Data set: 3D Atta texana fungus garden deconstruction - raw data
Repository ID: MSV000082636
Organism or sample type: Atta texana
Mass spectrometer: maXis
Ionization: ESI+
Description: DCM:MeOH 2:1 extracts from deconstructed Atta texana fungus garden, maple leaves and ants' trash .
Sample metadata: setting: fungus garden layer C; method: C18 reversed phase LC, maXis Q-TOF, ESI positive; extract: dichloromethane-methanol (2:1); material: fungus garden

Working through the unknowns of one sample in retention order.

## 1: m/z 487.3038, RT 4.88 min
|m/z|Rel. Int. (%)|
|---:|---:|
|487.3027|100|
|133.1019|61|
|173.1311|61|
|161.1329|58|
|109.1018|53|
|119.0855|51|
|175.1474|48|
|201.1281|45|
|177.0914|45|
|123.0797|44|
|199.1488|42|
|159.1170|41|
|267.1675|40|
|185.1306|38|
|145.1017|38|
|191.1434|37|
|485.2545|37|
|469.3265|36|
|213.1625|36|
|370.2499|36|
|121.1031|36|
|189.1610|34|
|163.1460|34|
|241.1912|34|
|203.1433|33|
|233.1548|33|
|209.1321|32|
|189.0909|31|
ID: Best ion formula, uncertain: C29H43O6+. Estimated probability 0.85.
Peaks: 487.3027 C29H43O6+ precursor; 370.2499 C24H34O3+•; 213.1625 C16H21+; 209.1321 C16H17+; 203.1433 C14H19O+; 201.1281 C14H17O+; 199.1488 C15H19+; 191.1434 C13H19O+; 189.0909 C12H13O2+; 177.0914 C11H13O2+; 175.1474 C13H19+; 161.1329 C12H17+; 159.1170 C12H15+; 145.1017 C11H13+; 123.0797 C8H11O+; 119.0855 C9H11+; 109.1018 C8H13+

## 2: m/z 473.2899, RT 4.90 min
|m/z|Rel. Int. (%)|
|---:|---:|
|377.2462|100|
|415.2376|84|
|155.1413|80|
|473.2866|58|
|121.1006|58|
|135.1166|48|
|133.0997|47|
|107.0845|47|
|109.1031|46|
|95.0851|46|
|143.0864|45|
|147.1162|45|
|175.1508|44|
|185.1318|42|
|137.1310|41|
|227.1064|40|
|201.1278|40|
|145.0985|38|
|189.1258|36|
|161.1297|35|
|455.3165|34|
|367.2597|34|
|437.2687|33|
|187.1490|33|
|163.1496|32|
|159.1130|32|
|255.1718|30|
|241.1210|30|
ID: Best ion formula, uncertain: C28H41O6+.

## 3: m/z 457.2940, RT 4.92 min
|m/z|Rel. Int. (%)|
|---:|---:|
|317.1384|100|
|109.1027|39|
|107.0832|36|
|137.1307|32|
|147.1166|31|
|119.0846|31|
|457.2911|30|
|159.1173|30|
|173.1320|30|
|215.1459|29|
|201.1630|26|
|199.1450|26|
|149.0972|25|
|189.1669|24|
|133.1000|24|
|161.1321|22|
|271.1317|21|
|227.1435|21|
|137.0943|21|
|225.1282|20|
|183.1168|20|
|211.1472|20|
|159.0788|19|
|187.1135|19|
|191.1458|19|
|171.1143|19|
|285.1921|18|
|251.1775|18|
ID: Composition C28H41O5+; not identified further.

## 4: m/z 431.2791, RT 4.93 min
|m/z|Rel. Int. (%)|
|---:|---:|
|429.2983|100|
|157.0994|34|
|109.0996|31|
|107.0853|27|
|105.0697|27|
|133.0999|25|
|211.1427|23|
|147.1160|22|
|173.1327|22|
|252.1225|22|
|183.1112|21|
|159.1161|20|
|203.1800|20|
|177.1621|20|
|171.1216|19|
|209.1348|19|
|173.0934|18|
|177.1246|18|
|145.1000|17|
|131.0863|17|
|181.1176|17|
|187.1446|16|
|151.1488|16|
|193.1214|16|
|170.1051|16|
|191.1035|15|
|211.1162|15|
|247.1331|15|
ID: Best ion formula, uncertain: C26H39O5+. Some main peaks are unassigned, so the spectrum may be mixed.

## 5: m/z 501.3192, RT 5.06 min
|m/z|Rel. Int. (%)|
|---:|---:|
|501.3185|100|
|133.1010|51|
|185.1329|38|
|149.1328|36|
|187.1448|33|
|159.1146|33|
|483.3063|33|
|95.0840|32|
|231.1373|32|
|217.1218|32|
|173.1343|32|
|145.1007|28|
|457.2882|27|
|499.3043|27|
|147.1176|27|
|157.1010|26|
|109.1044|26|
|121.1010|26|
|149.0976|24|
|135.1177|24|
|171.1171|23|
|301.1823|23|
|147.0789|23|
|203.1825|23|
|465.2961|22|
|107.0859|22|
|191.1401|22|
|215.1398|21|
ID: Best ion formula, uncertain: C30H45O6+.

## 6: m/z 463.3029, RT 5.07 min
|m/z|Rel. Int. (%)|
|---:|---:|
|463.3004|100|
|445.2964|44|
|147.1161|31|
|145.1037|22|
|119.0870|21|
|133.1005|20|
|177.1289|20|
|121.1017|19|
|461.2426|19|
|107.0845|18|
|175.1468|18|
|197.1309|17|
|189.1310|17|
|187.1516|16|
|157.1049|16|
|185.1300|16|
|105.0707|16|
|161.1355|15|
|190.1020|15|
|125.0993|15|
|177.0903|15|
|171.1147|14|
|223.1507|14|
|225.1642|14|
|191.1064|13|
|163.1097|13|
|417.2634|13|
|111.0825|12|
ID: By mass alone: 147.1161 C11H15+.

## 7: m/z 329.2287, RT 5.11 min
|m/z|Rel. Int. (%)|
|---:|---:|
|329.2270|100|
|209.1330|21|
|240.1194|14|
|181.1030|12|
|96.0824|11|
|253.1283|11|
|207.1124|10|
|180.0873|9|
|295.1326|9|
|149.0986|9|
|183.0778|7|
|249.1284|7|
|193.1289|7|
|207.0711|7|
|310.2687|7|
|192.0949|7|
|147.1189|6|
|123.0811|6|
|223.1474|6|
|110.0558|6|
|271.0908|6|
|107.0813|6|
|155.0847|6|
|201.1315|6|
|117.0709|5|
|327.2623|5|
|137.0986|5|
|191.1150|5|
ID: By mass alone: 155.0847 C12H11+, 123.0811 C8H11O+, 107.0813 C3H11N2O2+.

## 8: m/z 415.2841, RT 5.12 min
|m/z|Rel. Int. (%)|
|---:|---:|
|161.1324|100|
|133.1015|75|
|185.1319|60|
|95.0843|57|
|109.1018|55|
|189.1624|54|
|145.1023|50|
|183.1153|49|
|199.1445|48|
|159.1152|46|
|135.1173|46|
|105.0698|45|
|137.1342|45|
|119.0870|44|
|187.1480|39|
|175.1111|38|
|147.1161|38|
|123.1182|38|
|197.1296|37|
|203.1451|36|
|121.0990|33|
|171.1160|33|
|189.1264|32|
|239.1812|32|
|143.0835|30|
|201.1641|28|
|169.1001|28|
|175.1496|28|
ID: Best ion formula, uncertain: C26H39O4+.

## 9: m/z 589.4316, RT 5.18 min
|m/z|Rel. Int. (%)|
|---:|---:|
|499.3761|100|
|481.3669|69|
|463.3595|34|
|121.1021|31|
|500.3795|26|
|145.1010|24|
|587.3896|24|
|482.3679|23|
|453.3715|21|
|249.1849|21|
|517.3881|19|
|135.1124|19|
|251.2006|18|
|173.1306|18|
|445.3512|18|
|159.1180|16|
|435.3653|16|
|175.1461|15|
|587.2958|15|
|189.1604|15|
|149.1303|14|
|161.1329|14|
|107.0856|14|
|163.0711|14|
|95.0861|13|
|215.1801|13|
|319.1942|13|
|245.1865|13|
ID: By mass alone: 161.1329 C12H17+, 145.1010 C11H13+, 135.1124 C5H15N2O2+, 107.0856 C8H11+, 95.0861 C7H11+.

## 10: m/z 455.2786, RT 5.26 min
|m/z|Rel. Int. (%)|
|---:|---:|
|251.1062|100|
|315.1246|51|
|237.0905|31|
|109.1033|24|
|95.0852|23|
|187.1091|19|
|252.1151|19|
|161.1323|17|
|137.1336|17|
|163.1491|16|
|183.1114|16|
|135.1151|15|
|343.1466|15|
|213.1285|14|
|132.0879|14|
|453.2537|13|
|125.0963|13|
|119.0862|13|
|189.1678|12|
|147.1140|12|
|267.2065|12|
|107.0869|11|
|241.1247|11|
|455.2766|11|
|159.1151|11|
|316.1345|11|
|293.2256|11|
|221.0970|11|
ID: Best ion formula, uncertain: C28H39O5+.

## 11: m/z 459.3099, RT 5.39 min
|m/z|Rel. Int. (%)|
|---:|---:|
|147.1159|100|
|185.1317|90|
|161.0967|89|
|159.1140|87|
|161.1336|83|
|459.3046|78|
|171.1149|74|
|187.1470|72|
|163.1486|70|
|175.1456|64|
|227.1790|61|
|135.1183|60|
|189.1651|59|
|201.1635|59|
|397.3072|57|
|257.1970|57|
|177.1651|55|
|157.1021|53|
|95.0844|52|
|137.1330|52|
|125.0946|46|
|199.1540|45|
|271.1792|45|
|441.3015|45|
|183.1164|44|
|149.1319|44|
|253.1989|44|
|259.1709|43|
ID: Composition C28H43O5+; not identified further.

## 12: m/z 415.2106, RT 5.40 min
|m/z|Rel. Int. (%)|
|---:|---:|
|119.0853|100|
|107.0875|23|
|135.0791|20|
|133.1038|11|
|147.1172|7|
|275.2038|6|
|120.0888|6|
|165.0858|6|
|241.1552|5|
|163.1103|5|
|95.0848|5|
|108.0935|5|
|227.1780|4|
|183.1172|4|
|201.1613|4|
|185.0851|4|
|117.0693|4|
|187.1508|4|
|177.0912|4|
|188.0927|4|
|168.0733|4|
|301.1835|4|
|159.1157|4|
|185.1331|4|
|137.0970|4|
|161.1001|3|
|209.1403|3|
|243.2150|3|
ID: Likely formula C24H30O6 ([M+H]+, ion C24H31O6+). Estimated probability 0.82.
Peaks: 183.1172 C14H15+; 177.0912 C11H13O2+; 147.1172 C11H15+; 119.0853 C9H11+; 117.0693 C9H9+; 95.0848 C7H11+

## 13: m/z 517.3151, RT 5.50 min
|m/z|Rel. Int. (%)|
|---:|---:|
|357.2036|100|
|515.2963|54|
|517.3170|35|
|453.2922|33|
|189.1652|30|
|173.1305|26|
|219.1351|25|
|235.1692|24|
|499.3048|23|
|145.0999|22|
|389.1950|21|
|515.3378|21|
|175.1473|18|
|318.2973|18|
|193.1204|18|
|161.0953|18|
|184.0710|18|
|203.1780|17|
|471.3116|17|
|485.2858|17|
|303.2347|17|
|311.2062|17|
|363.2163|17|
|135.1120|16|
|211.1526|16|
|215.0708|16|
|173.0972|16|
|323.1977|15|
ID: Best ion formula, uncertain: C30H45O7+. A better scan would help confirm this.

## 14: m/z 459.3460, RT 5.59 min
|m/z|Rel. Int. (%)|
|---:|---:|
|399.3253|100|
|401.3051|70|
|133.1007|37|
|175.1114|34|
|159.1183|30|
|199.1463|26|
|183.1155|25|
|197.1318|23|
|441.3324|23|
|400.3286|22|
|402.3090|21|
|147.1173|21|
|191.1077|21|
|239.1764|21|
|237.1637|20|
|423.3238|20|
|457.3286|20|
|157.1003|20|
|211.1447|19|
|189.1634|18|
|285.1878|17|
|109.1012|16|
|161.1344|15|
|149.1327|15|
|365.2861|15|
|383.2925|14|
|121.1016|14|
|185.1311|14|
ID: Composition C29H47O4+; not identified further. A better scan would help confirm this. Estimated probability 0.97.
Peaks: 423.3238 C29H43O2+ loss of 2 H2O; 401.3051 C26H41O3+ loss of C3H6O; 399.3253 C27H43O2+ loss of C2H4O2; 383.2925 C26H39O2+ loss of C3H8O2; 237.1637 C18H21+; 197.1318 C15H17+; 189.1634 C14H21+; 175.1114 C12H15O+; 157.1003 C12H13+; 149.1327 C11H17+; 147.1173 C11H15+; 109.1012 C8H13+

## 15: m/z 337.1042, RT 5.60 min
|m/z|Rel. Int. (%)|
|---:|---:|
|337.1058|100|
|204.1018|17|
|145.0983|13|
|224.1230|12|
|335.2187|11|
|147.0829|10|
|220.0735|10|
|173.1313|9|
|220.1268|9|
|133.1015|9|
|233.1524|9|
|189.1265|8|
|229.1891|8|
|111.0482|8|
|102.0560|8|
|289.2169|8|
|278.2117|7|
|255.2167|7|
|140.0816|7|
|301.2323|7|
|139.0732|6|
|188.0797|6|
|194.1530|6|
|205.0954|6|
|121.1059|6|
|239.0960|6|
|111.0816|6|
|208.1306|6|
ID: Best ion formula, uncertain: C18H18NaO5+. A better scan would help confirm this.
